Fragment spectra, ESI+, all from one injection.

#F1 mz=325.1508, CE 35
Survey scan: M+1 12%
325.1505 9 precursor
198.1688 2
182.2012 2
181.0858 100 C10H13O3+
150.9443 2
148.0519 6
143.0561 17 C4H7N4O2+
137.0593 2
126.0530 3
100.0504 3
88.0503 2
78.8761 3
60.0553 9
59.0601 2
Call: Tentative composition C14H21N4O5+. RT 5.9 min.

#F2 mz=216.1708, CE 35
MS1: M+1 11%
158.1174 100 C8H16NO2+ (C2H6N2 lost)
133.9302 3
92.9035 3
58.0650 4
Call: C10H22N3O2+; most likely C10H21N3O2 as [M+H]+. No structure assigned. RT 6.5 min.

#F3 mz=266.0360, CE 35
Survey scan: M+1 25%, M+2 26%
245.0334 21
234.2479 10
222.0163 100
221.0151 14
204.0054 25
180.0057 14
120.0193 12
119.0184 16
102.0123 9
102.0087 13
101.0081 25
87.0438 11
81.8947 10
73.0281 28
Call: Unassigned. RT 9.8 min.

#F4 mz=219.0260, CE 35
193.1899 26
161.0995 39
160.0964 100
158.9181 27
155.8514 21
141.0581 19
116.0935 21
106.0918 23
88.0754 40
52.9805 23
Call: Unknown. RT 7.1 min.

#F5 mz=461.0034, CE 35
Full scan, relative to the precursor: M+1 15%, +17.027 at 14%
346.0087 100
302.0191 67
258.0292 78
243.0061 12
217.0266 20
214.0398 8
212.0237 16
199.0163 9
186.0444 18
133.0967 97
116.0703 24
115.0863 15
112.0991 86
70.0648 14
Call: Fragments with one fitting formula: 133.0967 C5H13N2O2+, 116.0703 C5H10NO2+, 115.0863 C5H11N2O+, 70.0648 C4H8N+. RT 9.3 min.

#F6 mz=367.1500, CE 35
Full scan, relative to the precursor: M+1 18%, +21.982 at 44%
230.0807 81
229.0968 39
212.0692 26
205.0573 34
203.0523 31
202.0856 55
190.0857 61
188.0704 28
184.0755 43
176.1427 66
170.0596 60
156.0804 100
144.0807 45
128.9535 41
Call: Formula candidates: C17H23N2O7+ 0.59. The first would be C17H22N2O7 as [M+H]+. Under C17H23N2O7+: main product ions: 230.0807 C13H12NO3+, 229.0968 C13H13N2O2+, 202.0856 C12H12NO2+, 190.0857 C11H12NO2+, 188.0704 C11H10NO2+, 184.0755 C12H10NO+, 176.1427 C12H18N+, 170.0596 C11H8NO+, 156.0804 C11H10N+, 144.0807 C10H10N+. RT 8.3 min.

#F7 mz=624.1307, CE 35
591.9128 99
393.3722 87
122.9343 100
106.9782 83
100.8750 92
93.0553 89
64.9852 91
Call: Likely inorganic or metal-containing ion. RT 8.0 min.

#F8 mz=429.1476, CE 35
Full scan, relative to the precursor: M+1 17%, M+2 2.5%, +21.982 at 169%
226.0684 100 C8H13NNaO5+
141.0154 5 C4H6NaO4+
126.0522 3
Call: Tentative composition C16H26N2NaO10+. RT 8.4 min.

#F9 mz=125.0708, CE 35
125.0705 57 precursor
110.0834 41
109.0757 31
107.0600 8 C6H7N2+ (H2O lost)
97.0757 65 C5H9N2+ (CO lost)
96.0678 100
95.0600 38 C5H7N2+ (CH2O lost)
84.0441 11 C4H6NO+ (C2H3N lost)
81.0443 14 C4H5N2+ (C2H4O lost)
69.0444 63 C3H5N2+ (C3H4O lost)
57.0696 33 C4H9+ (C2N2O lost)
56.0492 14 C3H6N+ (C3H3NO lost)
42.0336 16 C2H4N+ (C4H5NO lost)
41.0384 9 C3H5+ (C3H4N2O lost)
Call: Tentative composition C6H9N2O+. Possibly formed in the source. The spectrum may be mixed. RT 9.0 min.

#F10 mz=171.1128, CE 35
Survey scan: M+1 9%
171.1123 39 precursor
126.0909 9 C7H12NO+ (CH3NO lost)
89.0706 8 C3H9N2O+ (C5H6O lost)
87.0437 35 C4H7O2+ (C4H8N2 lost)
85.0757 100 C4H9N2+ (C4H6O2 lost)
84.0634 6
83.0600 6 C4H7N2+ (C4H8O2 lost)
72.0441 19 C3H6NO+ (C5H9NO lost)
58.0649 5 C3H8N+
57.0445 5 C2H5N2+
55.0540 10 C4H7+
46.0649 16 C2H8N+
45.0333 15 C2H5O+
43.0177 35 C2H3O+
Call: Tentative composition C8H15N2O2+. The call may need more than this one scan. RT 8.2 min.

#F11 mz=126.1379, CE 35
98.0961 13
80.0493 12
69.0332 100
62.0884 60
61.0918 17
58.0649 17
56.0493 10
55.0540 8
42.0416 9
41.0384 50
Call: Unknown. The spectrum may be mixed. RT 9.7 min.

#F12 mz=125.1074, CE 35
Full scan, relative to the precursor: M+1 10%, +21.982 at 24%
125.1069 100 precursor
110.0835 26
109.0756 27 C6H9N2+ (CH4 lost)
107.0600 6
95.0600 9 C5H7N2+ (C2H6 lost)
84.0441 53
83.0602 4 C4H7N2+ (C3H6 lost)
80.0491 6 C5H6N+ (C2H7N lost)
69.0444 45 C3H5N2+ (C4H8 lost)
57.0696 22 C4H9+ (C3H4N2 lost)
56.0493 13 C3H6N+ (C4H7N lost)
50.9637 3
42.0337 13 C2H4N+ (C5H9N lost)
41.0384 8 C3H5+ (C4H8N2 lost)
Call: Composition C7H13N2+; not identified further. Class: Azoles. RT 8.5 min.

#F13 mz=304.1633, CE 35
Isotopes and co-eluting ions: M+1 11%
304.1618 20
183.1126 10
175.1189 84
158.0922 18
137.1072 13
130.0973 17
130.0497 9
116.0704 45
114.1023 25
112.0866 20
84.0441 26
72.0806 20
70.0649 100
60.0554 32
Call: Fragments with one fitting formula: 158.0922 C6H12N3O2+, 137.1072 C8H13N2+, 130.0973 C5H12N3O+, 130.0497 C5H8NO3+, 116.0704 C5H10NO2+, 114.1023 C5H12N3+, 112.0866 C5H10N3+, 84.0441 C4H6NO+, 72.0806 C4H10N+, 70.0649 C4H8N+. Commonly read as 84.0441 (glutamate or glutamine fragment), 70.0649 (proline immonium), though other structures fit. RT 9.4 min.

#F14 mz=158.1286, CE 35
158.1283 34 precursor
110.0708 26 C5H8N3+ (C2H8O lost)
93.0445 8
88.0867 9 C3H10N3+ (C4H6O lost)
88.0755 10 C4H10NO+ (C3H6N2 lost)
83.0601 13 C4H7N2+ (C3H9NO lost)
71.0601 67 C3H7N2+ (C4H9NO lost)
71.0488 100 C4H7O+ (C3H9N3 lost)
70.0648 32 C4H8N+ (C3H8N2O lost)
58.0648 28 C3H8N+
57.0697 6 C4H9+
46.0649 75 C2H8N+
43.0541 20 C3H7+
41.0384 16 C3H5+
Call: C7H16N3O+; most likely C7H15N3O as [M+H]+. No structure assigned. The spectrum may be mixed. RT 9.0 min.

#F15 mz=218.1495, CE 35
160.0967 100 C7H14NO3+ (C2H6N2 lost)
145.0762 4
91.0539 4
88.0755 27 C4H10NO+
85.0282 7 C4H5O2+
58.0649 6 C3H8N+
44.0493 3
Call: Tentative composition C9H20N3O3+. RT 7.1 min.

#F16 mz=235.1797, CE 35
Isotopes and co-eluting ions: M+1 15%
86.0961 100 C5H12N+
58.0649 4
Call: C14H23N2O+; most likely C14H22N2O as [M+H]+. No structure assigned. RT 7.1 min.

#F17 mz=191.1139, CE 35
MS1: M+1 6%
157.0603 4
129.0654 4 C5H9N2O2+ (CH6N2O lost)
114.0546 5 C5H8NO2+ (CH7N3O lost)
111.0549 12 C5H7N2O+ (CH8N2O2 lost)
101.0706 3
86.0597 40 C4H8NO+
85.0757 6 C4H9N2+
84.0553 2
74.0234 3
70.0648 7 C4H8N+
68.0492 100 C4H6N+
60.0554 14
58.0649 9 C3H8N+
41.0384 5 C3H5+
Call: Tentatively gamma-Hydroxy-arginine, N=C(N)NCC(O)CC(N)C(=O)O (C6H14N4O3, [M+H]+). RT 9.4 min.
Structure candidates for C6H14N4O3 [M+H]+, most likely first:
- gamma-Hydroxy-arginine, N=C(N)NCC(O)CC(N)C(=O)O, p=0.64
- something else, p=0.36

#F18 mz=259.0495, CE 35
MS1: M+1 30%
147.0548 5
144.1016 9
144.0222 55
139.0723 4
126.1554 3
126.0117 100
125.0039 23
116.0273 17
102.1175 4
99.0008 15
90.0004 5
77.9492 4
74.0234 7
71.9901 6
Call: Fragments with one fitting formula: 74.0234 C2H4NO2+. RT 6.6 min.

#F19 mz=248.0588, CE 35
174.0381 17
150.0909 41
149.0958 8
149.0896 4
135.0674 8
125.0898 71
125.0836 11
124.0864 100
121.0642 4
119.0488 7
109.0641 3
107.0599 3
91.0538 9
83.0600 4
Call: Composition C9H14NO5S+; not identified further. Some main peaks are unassigned, so the spectrum may be mixed. The spectrum may be mixed. RT 5.7 min.

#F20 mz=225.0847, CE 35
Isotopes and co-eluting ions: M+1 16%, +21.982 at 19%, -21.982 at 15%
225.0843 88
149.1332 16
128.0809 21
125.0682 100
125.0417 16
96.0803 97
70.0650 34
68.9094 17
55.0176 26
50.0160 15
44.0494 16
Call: Fragments with one fitting formula: 96.0803 C6H10N+, 70.0650 C4H8N+, 55.0176 C3H3O+, 44.0494 C2H6N+. Commonly read as 70.0650 (proline immonium), though other structures fit. RT 6.6 min.

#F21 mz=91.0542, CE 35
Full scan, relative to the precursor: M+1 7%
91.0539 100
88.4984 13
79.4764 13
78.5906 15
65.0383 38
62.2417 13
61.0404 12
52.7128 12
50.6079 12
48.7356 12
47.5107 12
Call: Composition C7H7+; not identified further. A better scan would help confirm this. RT 6.2 min.

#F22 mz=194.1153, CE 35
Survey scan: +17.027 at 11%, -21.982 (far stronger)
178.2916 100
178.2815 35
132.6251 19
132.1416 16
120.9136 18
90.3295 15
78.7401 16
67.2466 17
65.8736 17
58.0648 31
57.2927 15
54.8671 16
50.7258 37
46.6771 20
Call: Composition C9H17NNaO2+; not identified further. This ion alone may not settle the call. Some main peaks are unassigned, so the spectrum may be mixed. RT 6.1 min.

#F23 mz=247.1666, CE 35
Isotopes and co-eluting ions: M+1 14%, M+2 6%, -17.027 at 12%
148.0865 4
124.0865 100 C6H10N3+
107.0599 3
83.0600 3
Call: Tentative composition C12H19N6+. RT 6.3 min.

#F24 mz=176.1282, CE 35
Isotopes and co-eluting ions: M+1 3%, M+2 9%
176.1276 70 precursor
130.0971 22
117.0541 40 C5H9O3+ (C3H9N lost)
116.1066 24 C6H14NO+ (C2H4O2 lost)
71.0488 66 C4H7O+
71.0124 11 C3H3O2+
70.0648 26 C4H8N+
60.0805 100 C3H10N+
60.0556 14
58.0649 12 C3H8N+
57.0332 50 C3H5O+
55.0540 59 C4H7+
44.0494 12 C2H6N+
43.0177 35 C2H3O+
Call: Composition C8H18NO3+; not identified further. RT 8.4 min.
Structure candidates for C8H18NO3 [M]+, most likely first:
- (4-carboxy-3-hydroxybutyl)-trimethylazanium, C[N+](C)(C)CCC(O)CC(=O)O, p=0.20
- something else, p=0.80

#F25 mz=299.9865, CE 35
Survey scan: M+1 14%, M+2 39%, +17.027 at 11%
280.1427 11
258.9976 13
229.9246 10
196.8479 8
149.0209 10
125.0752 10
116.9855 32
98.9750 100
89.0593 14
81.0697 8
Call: Fragments with one fitting formula: 89.0593 C4H9O2+, 81.0697 C6H9+. RT 9.9 min.

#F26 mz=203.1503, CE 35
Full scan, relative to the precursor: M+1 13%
145.1049 50
144.1015 100 C7H14NO2+ (CH5N3 lost)
85.0837 4
84.0804 8 C5H10N+
60.0555 2
59.0682 2
58.0649 16 C3H8N+
Call: Tentative composition C8H19N4O2+. Class: Carboxylic acids and derivatives. RT 6.6 min.

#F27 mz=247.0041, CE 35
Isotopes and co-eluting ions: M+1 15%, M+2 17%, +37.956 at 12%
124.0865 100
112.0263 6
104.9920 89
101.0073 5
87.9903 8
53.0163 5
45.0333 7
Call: Fragments with one fitting formula: 45.0333 C2H5O+. RT 9.6 min.

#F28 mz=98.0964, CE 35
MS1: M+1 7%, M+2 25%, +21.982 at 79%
98.0960 100 precursor
81.0444 70
72.9820 2
70.0648 64 C4H8N+ (C2H4 lost)
68.0492 5 C4H6N+ (C2H6 lost)
58.0523 14
56.0493 5 C3H6N+ (C3H6 lost)
55.0541 3 C4H7+ (C2H5N lost)
54.0336 24 C3H4N+ (C3H8 lost)
43.0177 2
42.0336 28 C2H4N+ (C4H8 lost)
41.0259 2
Call: Composition C6H12N+; not identified further. RT 6.8 min.
Structure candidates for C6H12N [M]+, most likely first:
- 1-ethyl-3,4-dihydro-2H-pyrrol-1-ium, CC[N+]1=CCCC1, p=0.17
- something else, p=0.83

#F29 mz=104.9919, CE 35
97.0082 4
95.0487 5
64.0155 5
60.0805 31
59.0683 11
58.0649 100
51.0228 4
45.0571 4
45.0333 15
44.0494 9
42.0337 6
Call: Unknown. RT 7.1 min.

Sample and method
Species: Homo sapiens
Acquired on: Thermo Orbitrap Fusion Lumos Tribrid
Treatment: CD19 CAR T cell therapy
Material: bone marrow serum
Clinical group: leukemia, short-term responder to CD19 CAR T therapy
Time: day 28 after CAR T infusion
Method: HILIC positive
Run details: sample source: Bone marrow serum
Study: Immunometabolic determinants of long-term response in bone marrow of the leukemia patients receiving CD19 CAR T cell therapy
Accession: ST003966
